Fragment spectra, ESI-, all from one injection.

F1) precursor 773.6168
140.0116 123 C2H7NO4P-
196.0378 34
281.2486 999 C18H33O2-
282.2520 708
283.2609 39
295.2643 77 C19H35O2-
296.2682 63
297.2790 22
298.2841 20
309.2806 49 C20H37O2-
310.2847 40
311.2954 334 C20H39O2-
312.2990 271
508.3376 37
509.3446 43
Likely formula C43H87N2O7P ([M-H]-, ion C43H86N2O7P-). A better scan would help confirm this. The spectrum may be mixed. Eluted at 1028 s. Energy setting: 30.

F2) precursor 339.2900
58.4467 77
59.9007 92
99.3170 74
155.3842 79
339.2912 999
Ion formula probably C21H39O3-. A better scan would help confirm this. The spectrum may be mixed. Eluted at 1027 s. Energy setting: 30.

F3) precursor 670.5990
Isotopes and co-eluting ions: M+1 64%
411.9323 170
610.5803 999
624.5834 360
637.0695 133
Ion formula probably C40H80NO6-. Eluted at 1030 s. Energy setting: 30.

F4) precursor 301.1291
57.0347 227 C3H5O-
59.0138 999 C2H3O2-
69.9960 202
87.0446 254 C4H7O2-
99.0452 340 C5H7O2-
121.0292 433 C7H5O2- (C7H16O5 lost)
301.1281 266 C14H21O7- precursor
Ion formula probably C14H21O7-. A better scan would help confirm this. The spectrum may be mixed. Eluted at 1027 s. Energy setting: 30.

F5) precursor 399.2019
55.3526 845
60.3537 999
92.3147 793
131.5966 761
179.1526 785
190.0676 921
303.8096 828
Ion formula probably C20H31O8-. Much of the strong signal is not assigned to this ion. The spectrum may be mixed. Eluted at 1032 s. Energy setting: 30.

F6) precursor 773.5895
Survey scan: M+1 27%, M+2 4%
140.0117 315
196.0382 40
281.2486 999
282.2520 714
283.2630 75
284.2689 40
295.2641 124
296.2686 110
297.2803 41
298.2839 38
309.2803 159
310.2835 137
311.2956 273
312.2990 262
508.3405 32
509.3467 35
Lipid PE 38:1 (C43H84NO8P, [M-H]-); chains and positions are not fixed. What was isolated is the M+1 isotope of that ion. Eluted at 1027 s. Energy setting: 30.

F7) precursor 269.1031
72.9932 999 C2HO3- (C11H16O3 lost)
205.0807 851
Ion formula probably C13H17O6-. A better scan would help confirm this. The spectrum may be mixed. Eluted at 1029 s. Energy setting: 30.

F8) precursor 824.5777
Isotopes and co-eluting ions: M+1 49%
281.2484 999 C18H33O2-
282.2520 49
295.2641 462 C19H35O2-
446.3032 23
460.3212 41
464.3149 48 C23H47NO6P-
478.3298 90 C24H49NO6P-
742.5770 308 C42H81NO7P- (C2H3NaO2 lost)
743.5737 35
A weak lead: PE O-38:2, C43H84NO7P, [M-H+HCOONa]-. This ion alone may not settle the call. Eluted at 1030 s. Energy setting: 30.

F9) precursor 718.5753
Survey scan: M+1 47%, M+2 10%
269.2484 999 C17H33O2-
270.2516 62
448.3190 37
466.3308 76 C23H49NO6P-
718.5751 144 C40H81NO7P- precursor
Probably PE O-35:0, C40H82NO7P, as [M-H]-. Eluted at 1030 s. Energy setting: 30.

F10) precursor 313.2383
59.0136 999 C2H3O2-
87.0089 345 C3H3O3-
91.0221 501
163.0035 178
185.9076 193
255.1966 295 C15H27O3- (C3H6O lost)
305.3096 199
313.2387 501 C18H33O4- precursor
Ion formula probably C18H33O4-. The spectrum may be mixed. Eluted at 1027 s. Energy setting: 30.

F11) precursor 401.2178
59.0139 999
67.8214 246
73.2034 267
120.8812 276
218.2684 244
Ion formula probably C20H33O8-. Much of the strong signal is not assigned to this ion. The spectrum may be mixed. Eluted at 1029 s. Energy setting: 30.

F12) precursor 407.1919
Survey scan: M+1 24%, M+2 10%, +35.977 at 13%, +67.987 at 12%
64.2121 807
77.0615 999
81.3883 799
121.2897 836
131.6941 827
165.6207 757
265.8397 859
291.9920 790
Ion formula probably C18H31O10-. Much of the strong signal is not assigned to this ion. Eluted at 1027 s. Energy setting: 30.

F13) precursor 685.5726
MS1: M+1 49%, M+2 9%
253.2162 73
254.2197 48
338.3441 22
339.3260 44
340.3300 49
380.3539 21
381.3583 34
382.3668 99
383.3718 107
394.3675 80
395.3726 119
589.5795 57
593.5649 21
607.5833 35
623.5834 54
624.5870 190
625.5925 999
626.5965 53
Likely inorganic or metal-containing ion. A better scan would help confirm this. Eluted at 1031 s. Energy setting: 30.

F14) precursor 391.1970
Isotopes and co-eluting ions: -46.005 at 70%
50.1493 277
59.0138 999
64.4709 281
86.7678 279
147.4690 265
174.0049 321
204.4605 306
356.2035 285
Ion formula probably C18H31O9-. A better scan would help confirm this. Much of the strong signal is not assigned to this ion. Eluted at 1032 s. Energy setting: 30.

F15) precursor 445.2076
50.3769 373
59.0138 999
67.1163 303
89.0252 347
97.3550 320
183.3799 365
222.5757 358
Ion formula probably C21H33O10-. A better scan would help confirm this. Much of the strong signal is not assigned to this ion. The spectrum may be mixed. Eluted at 1029 s. Energy setting: 30.

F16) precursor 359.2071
51.5863 122
59.0138 999 C2H3O2-
83.1569 127
169.4417 124
Composition C18H31O7-; not identified further. A better scan would help confirm this. The spectrum may be mixed. Eluted at 1028 s. Energy setting: 30.

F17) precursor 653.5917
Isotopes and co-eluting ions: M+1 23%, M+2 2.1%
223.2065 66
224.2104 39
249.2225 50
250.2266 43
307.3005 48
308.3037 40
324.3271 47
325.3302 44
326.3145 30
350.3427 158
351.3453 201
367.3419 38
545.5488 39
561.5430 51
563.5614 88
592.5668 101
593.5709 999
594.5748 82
Ion formula probably C40H78NO5-. What was isolated is the M+1 isotope of that ion. Eluted at 1030 s. Energy setting: 30.

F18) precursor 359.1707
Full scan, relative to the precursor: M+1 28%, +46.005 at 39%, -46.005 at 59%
59.0139 999 C2H3O2-
146.9546 141
155.2338 164
234.4305 175
301.9489 139
Ion formula probably C17H27O8-. Eluted at 1031 s. Energy setting: 30.

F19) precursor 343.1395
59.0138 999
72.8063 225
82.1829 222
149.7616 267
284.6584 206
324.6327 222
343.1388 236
Composition C16H23O8-; not identified further. A better scan would help confirm this. The spectrum may be mixed. Eluted at 1027 s. Energy setting: 30.

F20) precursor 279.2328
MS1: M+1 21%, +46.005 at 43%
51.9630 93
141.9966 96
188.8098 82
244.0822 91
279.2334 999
Composition C18H31O2-; not identified further. May be an in-source fragment. Eluted at 1031 s. Energy setting: 30.

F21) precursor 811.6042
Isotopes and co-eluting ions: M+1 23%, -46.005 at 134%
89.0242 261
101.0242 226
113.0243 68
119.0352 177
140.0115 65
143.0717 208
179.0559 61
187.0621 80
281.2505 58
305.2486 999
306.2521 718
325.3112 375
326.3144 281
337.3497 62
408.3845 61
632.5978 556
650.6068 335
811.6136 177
Composition C46H85NO8P-; not identified further. Class: Glycerophospholipids. What was isolated is the M+1 isotope of that ion. Eluted at 1032 s. Energy setting: 30.

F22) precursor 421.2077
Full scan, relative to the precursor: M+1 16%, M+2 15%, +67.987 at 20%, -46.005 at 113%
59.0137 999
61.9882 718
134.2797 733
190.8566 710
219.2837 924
Ion formula probably C19H33O10-. A better scan would help confirm this. Much of the strong signal is not assigned to this ion. Eluted at 1029 s. Energy setting: 30.

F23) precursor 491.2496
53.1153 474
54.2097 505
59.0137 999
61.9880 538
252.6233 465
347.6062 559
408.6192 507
Ion formula probably C23H39O11-. This ion alone may not settle the call. Much of the strong signal is not assigned to this ion. The spectrum may be mixed. Eluted at 1027 s. Energy setting: 30.

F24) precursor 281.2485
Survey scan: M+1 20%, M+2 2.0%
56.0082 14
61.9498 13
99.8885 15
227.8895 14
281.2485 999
Ion formula probably C18H33O2-. A better scan would help confirm this. Eluted at 1028 s. Energy setting: 30.

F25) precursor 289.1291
57.0347 43 C3H5O-
59.0138 999 C2H3O2-
60.0172 70
87.0092 61 C3H3O3-
97.0662 47 C6H9O- (C7H12O6 lost)
204.9755 70
228.9755 195
260.7838 45
289.1281 78 C13H21O7- precursor
Ion formula probably C13H21O7-. A better scan would help confirm this. The spectrum may be mixed. Eluted at 1030 s. Energy setting: 30.

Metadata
Sample origin: Caenorhabditis elegans
MS platform: Thermo Orbitrap ID-X Tribrid
Study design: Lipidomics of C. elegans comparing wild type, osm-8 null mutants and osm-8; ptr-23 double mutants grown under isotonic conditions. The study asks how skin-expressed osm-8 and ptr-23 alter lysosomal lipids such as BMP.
Material: whole worms (day 1 adults)
Genotype: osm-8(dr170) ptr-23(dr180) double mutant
Time: day 1 adult
Medium: NGM plates with OP50, 51 mM NaCl
Method: negative mode lipidomics, C18
Dataset: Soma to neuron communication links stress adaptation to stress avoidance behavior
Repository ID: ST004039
